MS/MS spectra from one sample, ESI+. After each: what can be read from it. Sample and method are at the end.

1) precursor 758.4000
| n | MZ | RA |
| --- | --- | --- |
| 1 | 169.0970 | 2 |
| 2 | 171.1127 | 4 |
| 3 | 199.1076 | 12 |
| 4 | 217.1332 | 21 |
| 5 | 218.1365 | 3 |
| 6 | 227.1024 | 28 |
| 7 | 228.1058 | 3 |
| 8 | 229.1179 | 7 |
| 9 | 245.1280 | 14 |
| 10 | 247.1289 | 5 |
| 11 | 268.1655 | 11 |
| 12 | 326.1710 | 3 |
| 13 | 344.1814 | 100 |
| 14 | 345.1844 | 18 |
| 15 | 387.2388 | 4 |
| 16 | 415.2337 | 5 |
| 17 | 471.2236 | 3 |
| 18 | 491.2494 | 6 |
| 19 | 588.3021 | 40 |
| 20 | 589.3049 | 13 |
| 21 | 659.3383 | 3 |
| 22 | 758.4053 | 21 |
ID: Likely formula C37H55N7O10 ([M+H]+, ion C37H56N7O10+). Class: Carboxylic acids and derivatives. Observed at 327 s.
Fragment ions: 171.1127 = C8H15N2O2+; 199.1076 = C9H15N2O3+; 217.1332 = C13H17N2O+; 245.1280 = C14H17N2O2+; 758.4053 = C37H56N7O10+ precursor
Candidates for C37H55N7O10 [M+H]+, with the chance of each: 22% CC(NC(=O)C(N)C(C)C)C(=O)N1CCCC1C(=O)NC(Cc1ccccc1)C(=O)N1CCCC1C(=O)NC(CCC(=O)O)C(=O)NC(C(=O)O)C(C)C (in silico); 78% other

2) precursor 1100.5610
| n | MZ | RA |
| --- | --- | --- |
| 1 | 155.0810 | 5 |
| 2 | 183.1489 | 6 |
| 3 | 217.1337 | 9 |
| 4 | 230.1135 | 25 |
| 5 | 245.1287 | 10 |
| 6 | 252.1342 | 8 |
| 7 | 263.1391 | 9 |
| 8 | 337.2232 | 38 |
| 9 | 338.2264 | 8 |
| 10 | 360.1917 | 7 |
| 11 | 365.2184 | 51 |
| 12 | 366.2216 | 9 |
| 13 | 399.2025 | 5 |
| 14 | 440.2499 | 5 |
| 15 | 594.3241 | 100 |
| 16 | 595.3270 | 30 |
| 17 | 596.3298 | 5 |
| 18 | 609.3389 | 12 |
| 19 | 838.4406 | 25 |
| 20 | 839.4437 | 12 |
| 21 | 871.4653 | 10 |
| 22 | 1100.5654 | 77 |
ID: The ion is C55H78N11O13+. Class: Carboxylic acids and derivatives. Observed at 346 s.
Fragment ions: 155.0810 = C7H11N2O2+; 217.1337 = C13H17N2O+; 1100.5654 = C55H78N11O13+ precursor

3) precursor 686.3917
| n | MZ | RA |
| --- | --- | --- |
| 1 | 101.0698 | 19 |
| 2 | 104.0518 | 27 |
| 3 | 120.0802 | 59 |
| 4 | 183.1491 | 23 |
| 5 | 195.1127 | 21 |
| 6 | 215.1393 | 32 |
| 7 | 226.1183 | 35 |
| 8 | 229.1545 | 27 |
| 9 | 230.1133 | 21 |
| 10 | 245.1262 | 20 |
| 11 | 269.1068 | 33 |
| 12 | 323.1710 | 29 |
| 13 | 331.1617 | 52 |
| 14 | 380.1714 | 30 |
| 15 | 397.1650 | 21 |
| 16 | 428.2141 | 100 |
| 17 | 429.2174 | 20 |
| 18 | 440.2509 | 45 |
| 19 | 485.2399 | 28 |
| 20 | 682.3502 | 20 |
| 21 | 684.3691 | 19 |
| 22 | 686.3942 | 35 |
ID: [M+H]+ of C33H51N9O7; a weak lead is CCC(C)C(NC(=O)C1CCCN1C(=O)C(Cc1ccccc1)NC(=O)C1CCCN1C(=O)CNC(=O)C(N)CCCNC(=N)N)C(=O)O or something close to it. Class: Polypeptides. A better scan would help confirm this. Observed at 310 s.
Fragment ions: 101.0698 = C4H9N2O+; 195.1127 = C10H15N2O2+; 226.1183 = C10H16N3O3+; 686.3942 = C33H52N9O7+ precursor
Candidates for C33H51N9O7 [M+H]+, with the chance of each: 52% CCC(C)C(NC(=O)C1CCCN1C(=O)C(Cc1ccccc1)NC(=O)C1CCCN1C(=O)CNC(=O)C(N)CCCNC(=N)N)C(=O)O; 3% CC(C)CC(NC(=O)C1CCCN1C(=O)C(Cc1ccccc1)NC(=O)C1CCCN1C(=O)CNC(=O)C(N)CCCNC(=N)N)C(=O)O (in silico); 45% other

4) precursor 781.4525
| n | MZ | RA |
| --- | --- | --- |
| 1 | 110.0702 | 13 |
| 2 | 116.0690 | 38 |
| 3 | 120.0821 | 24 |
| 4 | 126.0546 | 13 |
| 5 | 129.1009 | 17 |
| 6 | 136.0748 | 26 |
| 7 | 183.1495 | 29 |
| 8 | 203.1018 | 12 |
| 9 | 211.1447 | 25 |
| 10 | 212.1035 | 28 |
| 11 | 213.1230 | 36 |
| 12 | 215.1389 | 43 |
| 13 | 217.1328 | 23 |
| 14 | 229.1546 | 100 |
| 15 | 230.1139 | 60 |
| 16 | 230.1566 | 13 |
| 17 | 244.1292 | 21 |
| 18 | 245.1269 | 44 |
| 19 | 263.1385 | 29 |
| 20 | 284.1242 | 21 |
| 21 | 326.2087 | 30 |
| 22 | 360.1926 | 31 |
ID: Low-mass fragments fit 116.0690 C5H10NO2+. Observed at 347 s.

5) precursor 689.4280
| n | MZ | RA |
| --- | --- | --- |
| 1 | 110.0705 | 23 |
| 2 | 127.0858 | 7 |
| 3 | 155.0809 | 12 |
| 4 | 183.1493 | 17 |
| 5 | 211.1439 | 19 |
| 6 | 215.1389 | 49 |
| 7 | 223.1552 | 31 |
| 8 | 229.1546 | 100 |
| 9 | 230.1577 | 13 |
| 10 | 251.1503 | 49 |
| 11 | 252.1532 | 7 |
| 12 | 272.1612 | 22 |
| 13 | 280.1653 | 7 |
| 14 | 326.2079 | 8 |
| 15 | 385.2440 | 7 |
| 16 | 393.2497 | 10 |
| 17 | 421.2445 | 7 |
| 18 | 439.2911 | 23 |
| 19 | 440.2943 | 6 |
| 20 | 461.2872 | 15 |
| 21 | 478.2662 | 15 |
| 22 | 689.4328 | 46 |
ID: [M+H]+ of C34H56N8O7; a weak lead is CC(C)CC(N)C(=O)NC(Cc1cnc[nH]1)C(=O)NC(CC(C)C)C(=O)N1CCCC1C(=O)NC(CC(C)C)C(=O)N1CCCC1C(=O)O or something close to it. Observed at 339 s.
Fragment ions: 110.0705 = C5H8N3+; 127.0858 = C6H11N2O+; 155.0809 = C7H11N2O2+; 211.1439 = C11H19N2O2+; 478.2662 = C23H36N5O6+; 689.4328 = C34H57N8O7+ precursor

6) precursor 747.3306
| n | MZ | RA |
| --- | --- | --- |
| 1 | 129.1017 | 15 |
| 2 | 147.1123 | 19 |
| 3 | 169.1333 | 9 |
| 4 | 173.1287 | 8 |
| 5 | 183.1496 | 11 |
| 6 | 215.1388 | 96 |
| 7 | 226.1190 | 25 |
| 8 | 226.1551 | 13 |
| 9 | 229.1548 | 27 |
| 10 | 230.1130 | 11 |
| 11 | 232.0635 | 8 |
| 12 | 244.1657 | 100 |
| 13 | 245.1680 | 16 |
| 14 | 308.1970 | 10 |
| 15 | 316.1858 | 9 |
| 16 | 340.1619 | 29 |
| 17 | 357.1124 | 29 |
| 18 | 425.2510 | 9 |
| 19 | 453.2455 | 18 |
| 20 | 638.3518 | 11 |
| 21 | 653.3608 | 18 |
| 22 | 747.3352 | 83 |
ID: Unknown. Observed at 335 s.

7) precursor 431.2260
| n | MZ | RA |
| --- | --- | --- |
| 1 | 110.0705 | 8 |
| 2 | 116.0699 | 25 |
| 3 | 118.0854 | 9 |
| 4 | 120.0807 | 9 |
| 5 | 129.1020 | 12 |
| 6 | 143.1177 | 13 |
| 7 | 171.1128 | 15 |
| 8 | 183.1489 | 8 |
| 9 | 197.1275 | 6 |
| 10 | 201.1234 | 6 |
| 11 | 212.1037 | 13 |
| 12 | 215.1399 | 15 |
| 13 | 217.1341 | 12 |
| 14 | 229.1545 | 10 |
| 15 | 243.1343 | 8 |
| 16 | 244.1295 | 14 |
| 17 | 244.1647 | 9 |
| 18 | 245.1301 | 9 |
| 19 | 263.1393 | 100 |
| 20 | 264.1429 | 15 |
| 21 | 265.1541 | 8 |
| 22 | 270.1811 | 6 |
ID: Low-mass fragments fit 118.0854 C5H12NO2+, 116.0699 C5H10NO2+. Tentative formulas, best first: C22H31N4O5+ (score 0.13, explains 100%). Observed at 314 s.

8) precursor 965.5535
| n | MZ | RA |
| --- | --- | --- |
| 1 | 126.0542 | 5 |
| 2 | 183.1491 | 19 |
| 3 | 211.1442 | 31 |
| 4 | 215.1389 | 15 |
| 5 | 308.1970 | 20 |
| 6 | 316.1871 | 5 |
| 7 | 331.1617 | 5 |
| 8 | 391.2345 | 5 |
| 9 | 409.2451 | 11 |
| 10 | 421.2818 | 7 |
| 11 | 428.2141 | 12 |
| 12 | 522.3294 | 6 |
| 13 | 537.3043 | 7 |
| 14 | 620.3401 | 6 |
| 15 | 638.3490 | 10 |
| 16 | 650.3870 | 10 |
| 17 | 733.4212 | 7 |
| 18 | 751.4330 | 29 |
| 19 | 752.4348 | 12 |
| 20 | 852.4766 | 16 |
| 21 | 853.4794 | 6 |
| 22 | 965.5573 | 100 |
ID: [M+H]+ of C45H76N10O13; a weak lead is CCC(C)C(N)C(=O)N1CCCC1C(=O)N1CCCC1C(=O)NC(CC(C)C)C(=O)NC(C(=O)NC(CCC(N)=O)C(=O)NC(C(=O)N1CCCC1C(=O)NC(C(=O)O)C(C)C)C(C)O)C(C)O or something close to it. Class: Polypeptides. Observed at 315 s.
Fragment ions: 126.0542 = C6H8NO2+; 211.1442 = C11H19N2O2+; 965.5573 = C45H77N10O13+ precursor
Candidates for C45H76N10O13 [M+H]+, with the chance of each: 50% CCC(C)C(N)C(=O)N1CCCC1C(=O)N1CCCC1C(=O)NC(CC(C)C)C(=O)NC(C(=O)NC(CCC(N)=O)C(=O)NC(C(=O)N1CCCC1C(=O)NC(C(=O)O)C(C)C)C(C)O)C(C)O; 50% other

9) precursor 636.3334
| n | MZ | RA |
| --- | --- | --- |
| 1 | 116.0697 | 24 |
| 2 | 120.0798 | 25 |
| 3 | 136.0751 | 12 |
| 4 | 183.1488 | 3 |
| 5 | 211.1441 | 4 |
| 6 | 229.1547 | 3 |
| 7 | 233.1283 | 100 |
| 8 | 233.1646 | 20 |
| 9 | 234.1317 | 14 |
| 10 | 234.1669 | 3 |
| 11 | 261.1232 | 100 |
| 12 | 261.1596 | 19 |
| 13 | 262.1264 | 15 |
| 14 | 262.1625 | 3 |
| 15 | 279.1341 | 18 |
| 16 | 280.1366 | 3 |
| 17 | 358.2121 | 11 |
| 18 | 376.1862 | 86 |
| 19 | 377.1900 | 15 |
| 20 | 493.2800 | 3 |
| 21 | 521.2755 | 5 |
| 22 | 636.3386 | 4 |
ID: Likely formula C34H45N5O7 ([M+H]+, ion C34H46N5O7+). A better scan would help confirm this. Observed at 325 s.
Fragment ions: 116.0697 = C5H10NO2+; 136.0751 = C8H10NO+; 211.1441 = C11H19N2O2+; 233.1283 = C13H17N2O2+; 233.1646 = C14H21N2O+; 521.2755 = C29H37N4O5+ (loss of C5H9NO2); 636.3386 = C34H46N5O7+ precursor
Candidates for C34H45N5O7 [M+H]+, with the chance of each: 5% CC(C)CC(NC(=O)C(N)Cc1ccccc1)C(=O)N1CCCC1C(=O)NC(Cc1ccc(O)cc1)C(=O)N1CCCC1C(=O)O (in silico); 5% CCC(C)C(NC(=O)C(N)Cc1ccccc1)C(=O)N1CCCC1C(=O)NC(Cc1ccc(O)cc1)C(=O)N1CCCC1C(=O)O (in silico); 90% other

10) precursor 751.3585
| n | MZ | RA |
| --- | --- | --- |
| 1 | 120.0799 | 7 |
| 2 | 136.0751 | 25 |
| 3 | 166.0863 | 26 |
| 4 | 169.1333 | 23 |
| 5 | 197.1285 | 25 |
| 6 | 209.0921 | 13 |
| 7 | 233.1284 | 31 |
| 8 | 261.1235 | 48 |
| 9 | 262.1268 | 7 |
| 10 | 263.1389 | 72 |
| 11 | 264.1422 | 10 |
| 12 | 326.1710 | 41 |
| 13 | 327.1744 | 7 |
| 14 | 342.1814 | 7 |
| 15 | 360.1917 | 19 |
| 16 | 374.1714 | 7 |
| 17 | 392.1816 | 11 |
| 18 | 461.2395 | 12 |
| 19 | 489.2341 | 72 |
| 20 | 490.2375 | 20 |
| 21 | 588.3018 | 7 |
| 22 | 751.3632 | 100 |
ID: Likely CC(C)C(NC(=O)C1CCCN1C(=O)C(N)Cc1ccc(O)cc1)C(=O)NC(CCC(=O)O)C(=O)N1CCCC1C(=O)NC(Cc1ccccc1)C(=O)O or a close isomer (C38H50N6O10, [M+H]+). Class: Carboxylic acids and derivatives. Observed at 319 s.
Fragment ions: 136.0751 = C8H10NO+; 166.0863 = C9H12NO2+; 169.1333 = C9H17N2O+; 197.1285 = C10H17N2O2+; 209.0921 = C10H13N2O3+; 751.3632 = C38H51N6O10+ precursor
Candidates for C38H50N6O10 [M+H]+, with the chance of each: 78% CC(C)C(NC(=O)C1CCCN1C(=O)C(N)Cc1ccc(O)cc1)C(=O)NC(CCC(=O)O)C(=O)N1CCCC1C(=O)NC(Cc1ccccc1)C(=O)O; 22% other

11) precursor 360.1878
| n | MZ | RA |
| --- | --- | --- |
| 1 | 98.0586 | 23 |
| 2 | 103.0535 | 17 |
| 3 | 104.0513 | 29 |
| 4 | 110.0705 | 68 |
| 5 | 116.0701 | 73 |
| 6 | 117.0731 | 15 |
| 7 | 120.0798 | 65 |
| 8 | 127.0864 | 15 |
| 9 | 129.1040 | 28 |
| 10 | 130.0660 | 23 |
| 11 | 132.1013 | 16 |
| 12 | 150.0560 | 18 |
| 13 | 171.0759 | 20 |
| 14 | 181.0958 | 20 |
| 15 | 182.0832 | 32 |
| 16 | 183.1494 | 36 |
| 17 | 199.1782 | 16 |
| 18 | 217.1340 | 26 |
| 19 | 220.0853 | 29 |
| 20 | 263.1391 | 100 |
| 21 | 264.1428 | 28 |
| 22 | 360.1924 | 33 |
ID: Low-mass fragments fit 116.0701 C5H10NO2+. Tentative formulas, best first: C19H26N3O4+ (score 0.08, explains 87%). Observed at 318 s.

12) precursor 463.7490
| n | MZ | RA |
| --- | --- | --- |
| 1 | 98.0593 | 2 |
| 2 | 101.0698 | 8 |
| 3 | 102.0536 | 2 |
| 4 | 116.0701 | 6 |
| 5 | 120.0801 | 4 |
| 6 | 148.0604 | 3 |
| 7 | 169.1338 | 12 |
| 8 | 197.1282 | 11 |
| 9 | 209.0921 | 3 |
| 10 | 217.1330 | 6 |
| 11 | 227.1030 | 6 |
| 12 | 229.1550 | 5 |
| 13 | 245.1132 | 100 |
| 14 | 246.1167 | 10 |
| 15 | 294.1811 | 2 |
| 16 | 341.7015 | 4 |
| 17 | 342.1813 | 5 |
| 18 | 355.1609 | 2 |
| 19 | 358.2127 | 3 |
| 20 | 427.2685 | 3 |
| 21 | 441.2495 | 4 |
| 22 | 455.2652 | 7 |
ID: Low-mass fragments fit 116.0701 C5H10NO2+, 101.0698 C4H9N2O+. Observed at 329 s.

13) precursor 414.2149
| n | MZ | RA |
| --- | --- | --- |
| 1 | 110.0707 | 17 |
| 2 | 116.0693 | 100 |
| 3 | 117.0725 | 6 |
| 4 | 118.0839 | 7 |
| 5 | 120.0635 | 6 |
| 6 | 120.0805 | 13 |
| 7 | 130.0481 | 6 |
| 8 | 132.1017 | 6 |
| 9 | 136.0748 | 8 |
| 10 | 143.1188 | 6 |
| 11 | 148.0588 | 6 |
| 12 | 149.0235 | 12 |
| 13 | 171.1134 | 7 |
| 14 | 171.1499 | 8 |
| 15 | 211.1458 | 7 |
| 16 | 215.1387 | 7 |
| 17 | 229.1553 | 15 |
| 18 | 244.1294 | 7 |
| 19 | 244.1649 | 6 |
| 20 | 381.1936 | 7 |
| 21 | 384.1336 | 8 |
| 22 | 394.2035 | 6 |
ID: Low-mass fragments fit 171.1499 C9H19N2O+, 143.1188 C7H15N2O+, 120.0635 C4H10NO3+, 118.0839 C5H12NO2+, 116.0693 C5H10NO2+. Observed at 344 s.

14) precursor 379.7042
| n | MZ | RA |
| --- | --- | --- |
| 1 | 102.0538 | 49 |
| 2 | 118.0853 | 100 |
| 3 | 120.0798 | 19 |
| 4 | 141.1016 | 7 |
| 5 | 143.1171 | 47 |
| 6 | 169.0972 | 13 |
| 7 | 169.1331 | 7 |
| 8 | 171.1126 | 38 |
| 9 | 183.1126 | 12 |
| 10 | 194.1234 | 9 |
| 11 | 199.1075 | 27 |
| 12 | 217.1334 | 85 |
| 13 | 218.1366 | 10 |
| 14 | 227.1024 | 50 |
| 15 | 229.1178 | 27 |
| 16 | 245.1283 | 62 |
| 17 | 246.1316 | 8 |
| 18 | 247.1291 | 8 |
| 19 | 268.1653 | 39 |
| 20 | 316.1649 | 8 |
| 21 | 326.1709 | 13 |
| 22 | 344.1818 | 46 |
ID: Low-mass fragments fit 118.0853 C5H12NO2+, 102.0538 C4H8NO2+. Observed at 328 s.

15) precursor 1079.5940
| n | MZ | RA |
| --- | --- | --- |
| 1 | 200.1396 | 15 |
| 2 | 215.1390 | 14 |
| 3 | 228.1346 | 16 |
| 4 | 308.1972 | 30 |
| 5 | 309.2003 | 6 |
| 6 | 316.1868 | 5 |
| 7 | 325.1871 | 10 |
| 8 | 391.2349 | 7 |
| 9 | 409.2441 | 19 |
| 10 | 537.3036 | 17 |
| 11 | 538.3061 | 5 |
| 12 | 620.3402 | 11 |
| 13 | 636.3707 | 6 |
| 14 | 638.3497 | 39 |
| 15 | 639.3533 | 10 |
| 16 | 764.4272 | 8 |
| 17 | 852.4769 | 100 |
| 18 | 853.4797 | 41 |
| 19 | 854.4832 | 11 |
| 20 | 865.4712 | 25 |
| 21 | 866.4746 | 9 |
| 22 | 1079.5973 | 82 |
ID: [M+H]+ of C49H82N12O15; a weak lead is CCC(C)C(NC(=O)C(N)CC(N)=O)C(=O)N1CCCC1C(=O)N1CCCC1C(=O)NC(CC(C)C)C(=O)NC(C(=O)NC(CCC(N)=O)C(=O)NC(C(=O)N1CCCC1C(=O)NC(C(=O)O)C(C)C)C(C)O)C(C)O or something close to it. Observed at 318 s.
Candidates for C49H82N12O15 [M+H]+, with the chance of each: 34% CCC(C)C(NC(=O)C(N)CC(N)=O)C(=O)N1CCCC1C(=O)N1CCCC1C(=O)NC(CC(C)C)C(=O)NC(C(=O)NC(CCC(N)=O)C(=O)NC(C(=O)N1CCCC1C(=O)NC(C(=O)O)C(C)C)C(C)O)C(C)O; 3% CC(C)CC(NC(=O)C1CCCN1C(=O)C1CCCN1C(=O)C(CC(C)C)NC(=O)C(N)CC(N)=O)C(=O)NC(C(=O)NC(CCC(N)=O)C(=O)NC(C(=O)N1CCCC1C(=O)NC(C(=O)O)C(C)C)C(C)O)C(C)O (in silico); 63% other

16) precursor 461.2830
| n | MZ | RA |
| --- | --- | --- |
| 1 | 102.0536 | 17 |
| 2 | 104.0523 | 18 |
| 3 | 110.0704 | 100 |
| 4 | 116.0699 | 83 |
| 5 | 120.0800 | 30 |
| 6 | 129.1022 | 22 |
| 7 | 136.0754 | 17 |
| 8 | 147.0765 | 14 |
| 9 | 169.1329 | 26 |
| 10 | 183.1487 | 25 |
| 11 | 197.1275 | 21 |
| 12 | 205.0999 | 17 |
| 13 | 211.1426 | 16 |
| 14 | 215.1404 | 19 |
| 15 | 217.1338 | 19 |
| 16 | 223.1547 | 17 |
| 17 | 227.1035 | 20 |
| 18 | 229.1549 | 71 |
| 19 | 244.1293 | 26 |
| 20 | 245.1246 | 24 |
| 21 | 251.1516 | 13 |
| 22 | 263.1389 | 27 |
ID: Low-mass fragments fit 116.0699 C5H10NO2+, 102.0536 C4H8NO2+. Tentative formulas, best first: C22H41N2O8+ (score 0.24, explains 91%). Observed at 339 s.

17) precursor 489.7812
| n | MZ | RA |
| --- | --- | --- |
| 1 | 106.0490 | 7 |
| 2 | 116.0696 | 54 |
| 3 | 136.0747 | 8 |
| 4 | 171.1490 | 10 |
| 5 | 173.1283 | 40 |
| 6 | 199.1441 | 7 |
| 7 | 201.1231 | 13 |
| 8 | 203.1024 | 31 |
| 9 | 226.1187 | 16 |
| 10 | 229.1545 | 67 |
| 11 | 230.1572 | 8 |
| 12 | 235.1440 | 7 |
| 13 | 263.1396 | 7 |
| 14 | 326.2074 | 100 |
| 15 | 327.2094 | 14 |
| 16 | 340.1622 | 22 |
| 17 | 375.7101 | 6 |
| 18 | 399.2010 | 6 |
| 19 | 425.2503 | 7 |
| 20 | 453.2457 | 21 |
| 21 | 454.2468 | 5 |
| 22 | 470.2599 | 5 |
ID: Low-mass fragments fit 116.0696 C5H10NO2+, 106.0490 C3H8NO3+. Observed at 342 s.

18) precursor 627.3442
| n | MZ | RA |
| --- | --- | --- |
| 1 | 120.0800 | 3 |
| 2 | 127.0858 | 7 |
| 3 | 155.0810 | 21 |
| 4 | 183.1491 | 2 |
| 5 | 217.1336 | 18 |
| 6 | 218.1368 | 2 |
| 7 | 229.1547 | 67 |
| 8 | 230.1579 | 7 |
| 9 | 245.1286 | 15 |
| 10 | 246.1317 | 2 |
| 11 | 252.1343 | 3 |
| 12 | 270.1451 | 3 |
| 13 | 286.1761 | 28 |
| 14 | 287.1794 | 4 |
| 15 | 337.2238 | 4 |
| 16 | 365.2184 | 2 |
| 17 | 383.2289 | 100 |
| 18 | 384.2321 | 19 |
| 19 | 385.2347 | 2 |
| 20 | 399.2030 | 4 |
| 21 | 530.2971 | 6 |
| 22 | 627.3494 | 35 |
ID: Likely Isoleucine, L-prolyl-phenylalanyl-prolylglycyl-prolyl-, CCC(C)C(NC(=O)C1CCCN1C(=O)CNC(=O)C1CCCN1C(=O)C(Cc1ccccc1)NC(=O)C1CCCN1)C(=O)O or a close isomer (C32H46N6O7, [M+H]+). Observed at 322 s.
Fragment ions: 127.0858 = C6H11N2O+; 155.0810 = C7H11N2O2+; 217.1336 = C13H17N2O+; 399.2030 = C21H27N4O4+; 530.2971 = C27H40N5O6+ (loss of C5H7NO); 627.3494 = C32H47N6O7+ precursor
Candidates for C32H46N6O7 [M+H]+, with the chance of each: 72% Isoleucine, L-prolyl-phenylalanyl-prolylglycyl-prolyl-, CCC(C)C(NC(=O)C1CCCN1C(=O)CNC(=O)C1CCCN1C(=O)C(Cc1ccccc1)NC(=O)C1CCCN1)C(=O)O; 3% CC(C)CC(NC(=O)C1CCCN1C(=O)CNC(=O)C1CCCN1C(=O)C(Cc1ccccc1)NC(=O)C1CCCN1)C(=O)O (in silico); 25% other

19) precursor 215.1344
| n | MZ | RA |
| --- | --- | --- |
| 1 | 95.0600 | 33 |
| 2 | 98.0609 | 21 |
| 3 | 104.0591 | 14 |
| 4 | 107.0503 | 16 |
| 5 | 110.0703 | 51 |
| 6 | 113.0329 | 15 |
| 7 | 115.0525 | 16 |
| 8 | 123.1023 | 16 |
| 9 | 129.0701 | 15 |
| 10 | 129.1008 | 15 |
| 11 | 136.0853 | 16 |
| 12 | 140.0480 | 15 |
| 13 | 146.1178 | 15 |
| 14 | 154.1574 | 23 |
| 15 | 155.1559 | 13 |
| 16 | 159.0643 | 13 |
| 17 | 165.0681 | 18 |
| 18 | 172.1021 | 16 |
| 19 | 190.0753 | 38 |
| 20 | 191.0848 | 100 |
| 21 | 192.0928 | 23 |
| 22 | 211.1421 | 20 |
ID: Best ion formula, uncertain: C6H15N8O+. Possibly formed in the source. Some main peaks are unassigned, so the spectrum may be mixed. Observed at 320 s.

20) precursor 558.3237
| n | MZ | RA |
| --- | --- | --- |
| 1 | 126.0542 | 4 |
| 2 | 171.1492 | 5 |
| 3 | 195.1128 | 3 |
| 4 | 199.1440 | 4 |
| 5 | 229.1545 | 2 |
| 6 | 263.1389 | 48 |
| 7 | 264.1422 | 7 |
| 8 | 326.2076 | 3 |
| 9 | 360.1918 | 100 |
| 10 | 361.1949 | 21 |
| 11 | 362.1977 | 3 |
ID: [M+H]+ of C29H43N5O6; a weak lead is CC(C)C(N)C(=O)NC(C(=O)N1CCCC1C(=O)N1CCCC1C(=O)NC(Cc1ccccc1)C(=O)O)C(C)C or something close to it. Class: Polypeptides. Observed at 317 s.
Fragment ions: 126.0542 = C6H8NO2+; 171.1492 = C9H19N2O+; 360.1918 = C19H26N3O4+ (loss of C10H18N2O2)
Candidates for C29H43N5O6 [M+H]+, with the chance of each: 70% CC(C)C(N)C(=O)NC(C(=O)N1CCCC1C(=O)N1CCCC1C(=O)NC(Cc1ccccc1)C(=O)O)C(C)C; 30% other

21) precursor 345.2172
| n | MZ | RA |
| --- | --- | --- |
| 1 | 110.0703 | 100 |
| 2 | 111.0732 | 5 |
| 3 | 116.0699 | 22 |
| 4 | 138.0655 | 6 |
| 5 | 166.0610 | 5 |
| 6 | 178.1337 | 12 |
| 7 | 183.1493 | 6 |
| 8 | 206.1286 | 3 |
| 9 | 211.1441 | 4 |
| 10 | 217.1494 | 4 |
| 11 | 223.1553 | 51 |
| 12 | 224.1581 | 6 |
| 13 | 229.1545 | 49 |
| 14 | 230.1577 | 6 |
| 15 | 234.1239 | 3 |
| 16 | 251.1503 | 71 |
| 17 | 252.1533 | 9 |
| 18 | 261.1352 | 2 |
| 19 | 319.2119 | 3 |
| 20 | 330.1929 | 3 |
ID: Reads as magnesium adduct ion (MgC13H34N2O5Na+). Observed at 336 s.

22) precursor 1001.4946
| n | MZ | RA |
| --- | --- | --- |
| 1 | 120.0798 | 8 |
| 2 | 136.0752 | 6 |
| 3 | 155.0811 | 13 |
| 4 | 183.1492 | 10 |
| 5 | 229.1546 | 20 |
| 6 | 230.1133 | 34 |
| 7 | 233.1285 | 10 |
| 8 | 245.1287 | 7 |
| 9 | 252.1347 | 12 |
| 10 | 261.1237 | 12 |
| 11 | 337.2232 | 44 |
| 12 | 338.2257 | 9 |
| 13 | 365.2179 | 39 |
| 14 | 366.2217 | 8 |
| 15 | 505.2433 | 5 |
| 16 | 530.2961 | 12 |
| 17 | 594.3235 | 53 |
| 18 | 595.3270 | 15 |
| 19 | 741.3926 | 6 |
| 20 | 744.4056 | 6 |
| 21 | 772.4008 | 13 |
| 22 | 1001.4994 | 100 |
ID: [M+H]+ of C50H68N10O12; a weak lead is CCC(C)C(NC(=O)C1CCCN1C(=O)CNC(=O)C1CCCN1C(=O)C(Cc1ccccc1)NC(=O)C1CCCN1C(=O)C(N)Cc1ccc(O)cc1)C(=O)N1CCCC1C(=O)NC(CC(N)=O)C(=O)O or something close to it. Observed at 333 s.
Fragment ions: 136.0752 = C8H10NO+; 155.0811 = C7H11N2O2+; 1001.4994 = C50H69N10O12+ precursor
Candidates for C50H68N10O12 [M+H]+, with the chance of each: 38% CCC(C)C(NC(=O)C1CCCN1C(=O)CNC(=O)C1CCCN1C(=O)C(Cc1ccccc1)NC(=O)C1CCCN1C(=O)C(N)Cc1ccc(O)cc1)C(=O)N1CCCC1C(=O)NC(CC(N)=O)C(=O)O; 62% other

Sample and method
Organism or sample type: Photorhabdus or Xenorhabdus
MS platform: impact
Study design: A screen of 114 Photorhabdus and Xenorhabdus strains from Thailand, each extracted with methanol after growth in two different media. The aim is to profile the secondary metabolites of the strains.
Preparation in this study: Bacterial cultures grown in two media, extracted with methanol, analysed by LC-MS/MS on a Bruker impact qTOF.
Method: Bruker impact qTOF LC-MS/MS
Extract: methanol
Material: bacterial culture extract
Study: PhotoXeno Thai screen
Repository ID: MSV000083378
